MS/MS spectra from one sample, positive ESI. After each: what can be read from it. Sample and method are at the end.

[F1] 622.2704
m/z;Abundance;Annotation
499.182;8;
447.355;2;
355.140;8;C17H23O8+
337.129;12;C17H21O7+
319.117;3;
289.002;2;
233.118;54;C14H17O3+
224.807;2;
215.107;100;C14H15O2+
205.123;78;C13H17O2+
197.096;11;C14H13O+
189.127;3;
187.112;37;C13H15O+
173.096;52;C12H13O+
169.101;3;
161.096;9;C11H13O+
159.117;21;C12H15+
159.081;4;
145.101;46;C11H13+
143.086;2;
143.071;2;
133.102;3;
133.065;10;C9H9O+
121.065;8;C8H9O+
113.060;2;
105.070;23;C8H9+
99.044;3;
97.065;3;
79.055;2;
Result: Tentative composition C27H44NO15+. Estimated probability 0.51. Elutes at 3.0 min.

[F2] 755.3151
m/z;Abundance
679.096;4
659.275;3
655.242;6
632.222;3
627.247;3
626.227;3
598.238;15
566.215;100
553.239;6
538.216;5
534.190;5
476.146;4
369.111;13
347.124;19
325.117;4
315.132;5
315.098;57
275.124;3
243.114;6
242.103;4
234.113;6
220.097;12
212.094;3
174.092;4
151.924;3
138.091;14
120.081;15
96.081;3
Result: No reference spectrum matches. No confident formula. Fragments with one fitting formula: 138.091 C8H12NO+, 120.081 C8H10N+. Often a marker: 120.081 (phenylalanine immonium); isomers are possible. Elutes at 2.8 min.

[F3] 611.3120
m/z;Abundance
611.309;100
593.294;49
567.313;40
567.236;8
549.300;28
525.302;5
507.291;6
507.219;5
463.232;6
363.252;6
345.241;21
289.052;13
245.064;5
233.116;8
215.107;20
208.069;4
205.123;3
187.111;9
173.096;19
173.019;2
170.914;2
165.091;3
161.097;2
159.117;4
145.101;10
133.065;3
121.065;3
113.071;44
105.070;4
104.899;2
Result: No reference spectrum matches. No confident formula. Fragments with one fitting formula: 165.091 C10H13O2+, 159.117 C12H15+, 145.101 C11H13+, 121.065 C8H9O+, 113.071 C5H9N2O+, 105.070 C8H9+. Elutes at 3.3 min.

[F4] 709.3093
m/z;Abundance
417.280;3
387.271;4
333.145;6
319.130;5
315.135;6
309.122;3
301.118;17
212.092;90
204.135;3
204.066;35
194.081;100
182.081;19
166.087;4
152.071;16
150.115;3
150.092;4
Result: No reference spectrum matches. Tentative formulas, best first: C36H45N4O11+ (97% of fragment height). Fragments with one fitting formula: 152.071 C8H10NO2+. Elutes at 3.3 min.

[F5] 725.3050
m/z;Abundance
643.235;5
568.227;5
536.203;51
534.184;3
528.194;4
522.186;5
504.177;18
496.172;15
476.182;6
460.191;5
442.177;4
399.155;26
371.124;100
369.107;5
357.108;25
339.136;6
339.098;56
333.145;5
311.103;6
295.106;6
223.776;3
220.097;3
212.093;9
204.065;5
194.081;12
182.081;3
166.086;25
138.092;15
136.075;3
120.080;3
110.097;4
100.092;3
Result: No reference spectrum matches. Tentative formulas, best first: C39H46N2NaO10+ (100% of fragment height). Fragments with one fitting formula: 138.092 C8H12NO+. Elutes at 2.8 min.

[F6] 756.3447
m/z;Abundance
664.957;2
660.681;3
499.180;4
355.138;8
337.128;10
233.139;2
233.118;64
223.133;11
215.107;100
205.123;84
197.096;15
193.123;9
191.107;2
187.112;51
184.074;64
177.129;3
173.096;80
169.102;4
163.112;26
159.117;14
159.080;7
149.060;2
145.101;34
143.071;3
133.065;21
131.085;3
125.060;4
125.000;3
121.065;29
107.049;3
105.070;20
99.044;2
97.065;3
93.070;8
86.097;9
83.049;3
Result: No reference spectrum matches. Tentative formulas, best first: C36H54NO16+ (100% of fragment height). Assuming C36H54NO16+: assigned ions: 355.138 C17H23O8+, 337.128 C17H21O7+, 233.118 C14H17O3+, 223.133 C13H19O3+, 215.107 C14H15O2+, 205.123 C13H17O2+, 197.096 C14H13O+, 193.123 C12H17O2+, 187.112 C13H15O+, 173.096 C12H13O+, 163.112 C11H15O+, 159.117 C12H15+, 159.080 C11H11O+, 145.101 C11H13+, 133.065 C9H9O+, 125.060 C7H9O2+, 121.065 C8H9O+, 105.070 C8H9+, 93.070 C7H9+. Elutes at 3.3 min.

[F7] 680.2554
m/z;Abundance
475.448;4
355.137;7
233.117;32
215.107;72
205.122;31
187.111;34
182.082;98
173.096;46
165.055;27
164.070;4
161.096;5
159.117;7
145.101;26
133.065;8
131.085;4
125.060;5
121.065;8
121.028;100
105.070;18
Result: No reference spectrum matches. Tentative formulas, best first: C32H42NO15+ (98% of fragment height). The first would be C32H38O15 as [M+NH4]+. Assuming C32H42NO15+: assigned ions: 233.117 C14H17O3+, 215.107 C14H15O2+, 205.122 C13H17O2+, 187.111 C13H15O+, 182.082 C9H12NO3+, 173.096 C12H13O+, 165.055 C9H9O3+, 164.070 C9H10NO2+, 161.096 C11H13O+, 159.117 C12H15+, 145.101 C11H13+, 133.065 C9H9O+, 131.085 C10H11+, 125.060 C7H9O2+, 121.065 C8H9O+, 121.028 C7H5O2+, 105.070 C8H9+. Elutes at 3.3 min.

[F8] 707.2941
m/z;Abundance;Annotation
568.228;9;C29H34N3O9+
550.219;100;C29H32N3O8+
536.682;6;
518.197;46;C33H28NO5+
506.107;5;
490.196;22;
339.134;7;C19H19N2O4+
333.146;17;C17H21N2O5+
136.076;9;C8H10NO+
Result: Tentative composition C36H43N4O11+. This scan alone may not settle the call. Estimated probability 0.78. Elutes at 3.1 min.

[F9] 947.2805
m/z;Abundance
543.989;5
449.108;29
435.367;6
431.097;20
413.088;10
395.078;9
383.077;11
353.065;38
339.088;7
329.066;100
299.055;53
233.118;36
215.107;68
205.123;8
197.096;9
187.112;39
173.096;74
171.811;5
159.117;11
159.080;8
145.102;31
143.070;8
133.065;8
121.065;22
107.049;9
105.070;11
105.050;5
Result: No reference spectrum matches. No confident formula. Fragments with one fitting formula: 159.117 C12H15+, 145.102 C11H13+, 121.065 C8H9O+, 107.049 C7H7O+, 105.070 C8H9+. Elutes at 3.0 min.

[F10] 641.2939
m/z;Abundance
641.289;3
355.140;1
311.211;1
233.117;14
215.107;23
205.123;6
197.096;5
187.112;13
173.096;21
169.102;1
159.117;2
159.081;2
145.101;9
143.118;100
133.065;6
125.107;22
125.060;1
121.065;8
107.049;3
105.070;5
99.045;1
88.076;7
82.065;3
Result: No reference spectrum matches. Tentative formulas, best first: C30H45N2O13+ (100% of fragment height). Fragments with one fitting formula: 145.101 C11H13+, 143.118 C7H15N2O+, 125.107 C7H13N2+, 121.065 C8H9O+, 105.070 C8H9+, 88.076 C4H10NO+. Elutes at 3.3 min.

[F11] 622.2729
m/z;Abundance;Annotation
355.140;12;C17H23O8+
337.128;12;C17H21O7+
255.902;3;
233.118;65;C14H17O3+
215.108;100;C14H15O2+
205.123;25;C13H17O2+
197.096;11;C14H13O+
187.112;47;C13H15O+
173.097;72;C12H13O+
169.101;5;C13H13+
163.039;3;
159.117;14;C12H15+
145.101;31;C11H13+
145.065;4;
143.070;4;C7H11O3+
133.101;3;
133.065;23;C9H9O+
123.037;3;
121.065;21;C8H9O+
107.049;4;
105.070;14;C8H9+
99.044;4;
93.070;4;C7H9+
Result: Tentative composition C27H44NO15+. Estimated probability 0.51. Elutes at 3.0 min.

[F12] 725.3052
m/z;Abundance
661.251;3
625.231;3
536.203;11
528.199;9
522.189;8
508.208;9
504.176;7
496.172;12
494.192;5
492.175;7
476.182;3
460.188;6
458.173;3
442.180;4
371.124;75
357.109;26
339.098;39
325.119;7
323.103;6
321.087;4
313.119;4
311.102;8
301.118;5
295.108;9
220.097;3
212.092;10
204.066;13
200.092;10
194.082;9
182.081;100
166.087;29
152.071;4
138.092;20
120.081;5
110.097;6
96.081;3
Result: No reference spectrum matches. No confident formula. Fragments with one fitting formula: 138.092 C8H12NO+, 110.097 C7H12N+. Elutes at 2.8 min.

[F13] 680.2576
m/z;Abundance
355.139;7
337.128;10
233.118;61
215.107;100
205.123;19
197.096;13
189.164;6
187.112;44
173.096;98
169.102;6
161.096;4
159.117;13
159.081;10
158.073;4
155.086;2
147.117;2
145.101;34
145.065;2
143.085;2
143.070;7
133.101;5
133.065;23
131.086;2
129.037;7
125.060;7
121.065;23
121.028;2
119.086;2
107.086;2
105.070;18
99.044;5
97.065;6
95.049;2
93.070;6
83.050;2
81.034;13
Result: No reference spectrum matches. Tentative formulas, best first: C32H42NO15+ (97% of fragment height). Fragments with one fitting formula: 169.102 C13H13+, 159.117 C12H15+, 145.101 C11H13+, 143.070 C7H11O3+, 125.060 C7H9O2+, 121.065 C8H9O+, 105.070 C8H9+, 99.044 C5H7O2+, 97.065 C6H9O+, 93.070 C7H9+, 81.034 C5H5O+. Elutes at 3.3 min.

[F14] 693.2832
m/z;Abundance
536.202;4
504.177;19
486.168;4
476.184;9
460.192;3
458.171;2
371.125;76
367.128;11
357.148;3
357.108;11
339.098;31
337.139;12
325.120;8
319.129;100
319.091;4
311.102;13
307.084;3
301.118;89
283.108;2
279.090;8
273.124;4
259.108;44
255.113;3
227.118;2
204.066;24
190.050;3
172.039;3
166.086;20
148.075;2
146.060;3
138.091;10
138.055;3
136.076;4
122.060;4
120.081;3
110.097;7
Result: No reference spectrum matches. No confident formula. Fragments with one fitting formula: 138.091 C8H12NO+, 110.097 C7H12N+. Elutes at 2.8 min.

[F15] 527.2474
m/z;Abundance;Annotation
527.247;100;C24H40NaO11+ (precursor)
509.236;2;
483.257;52;C23H40NaO9+
465.247;4;C23H38NaO8+
441.248;14;C21H38NaO8+
423.236;4;C21H36NaO7+
289.053;13;C9H14NaO9+
279.194;11;C15H28NaO3+
261.183;3;C15H26NaO2+
245.063;7;C8H14NaO7+
227.052;1;
203.053;1;
126.123;1;
88.077;1;
82.070;1;
Result: Likely formula C24H40O11 ([M+Na]+, ion C24H40NaO11+). Estimated probability 0.76. Elutes at 3.2 min.

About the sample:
Sample origin: Cucumis melo (melon)
MS platform: Q Exactive
Time: 5 days
Treatment: co-inoculation Pseudomonas chlororaphis 1606 + Bacillus subtilis triple mutant
Material: leaves
Dataset: bacterized leaves
